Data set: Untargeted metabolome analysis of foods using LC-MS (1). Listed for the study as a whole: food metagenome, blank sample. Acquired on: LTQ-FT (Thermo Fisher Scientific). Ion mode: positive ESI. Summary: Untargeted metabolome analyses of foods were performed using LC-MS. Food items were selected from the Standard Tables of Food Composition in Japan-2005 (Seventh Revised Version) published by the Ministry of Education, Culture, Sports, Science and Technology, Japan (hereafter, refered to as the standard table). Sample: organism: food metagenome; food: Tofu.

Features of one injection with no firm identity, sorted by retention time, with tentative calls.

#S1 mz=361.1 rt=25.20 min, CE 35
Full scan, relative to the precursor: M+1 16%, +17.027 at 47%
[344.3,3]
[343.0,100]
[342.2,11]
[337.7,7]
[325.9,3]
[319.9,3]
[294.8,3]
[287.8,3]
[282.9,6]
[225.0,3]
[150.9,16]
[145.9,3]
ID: Reads as inorganic or metal-containing ion.

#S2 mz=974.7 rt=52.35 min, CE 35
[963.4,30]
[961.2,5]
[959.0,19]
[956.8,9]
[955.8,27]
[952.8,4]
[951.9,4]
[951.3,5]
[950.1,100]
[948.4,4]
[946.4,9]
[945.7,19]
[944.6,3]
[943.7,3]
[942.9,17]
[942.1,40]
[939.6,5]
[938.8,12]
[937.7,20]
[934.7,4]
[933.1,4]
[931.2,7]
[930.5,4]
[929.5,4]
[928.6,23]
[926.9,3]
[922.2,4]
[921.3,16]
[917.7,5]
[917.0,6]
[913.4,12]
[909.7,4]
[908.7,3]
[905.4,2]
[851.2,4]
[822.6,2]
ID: Reads as multiply charged ion. Another ion of the same compound would help confirm this. The spectrum may be mixed.

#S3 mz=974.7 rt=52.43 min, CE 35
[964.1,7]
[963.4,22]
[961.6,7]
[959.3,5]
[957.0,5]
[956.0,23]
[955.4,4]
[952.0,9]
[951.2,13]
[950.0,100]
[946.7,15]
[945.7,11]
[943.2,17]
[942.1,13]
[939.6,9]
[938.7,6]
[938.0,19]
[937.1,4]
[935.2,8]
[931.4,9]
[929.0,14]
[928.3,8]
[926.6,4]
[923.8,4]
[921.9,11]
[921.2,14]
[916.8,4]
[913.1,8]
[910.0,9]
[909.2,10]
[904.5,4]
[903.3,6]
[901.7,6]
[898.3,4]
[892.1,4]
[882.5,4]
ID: Reads as multiply charged ion. Another ion of the same compound would help confirm this. The spectrum may be mixed.
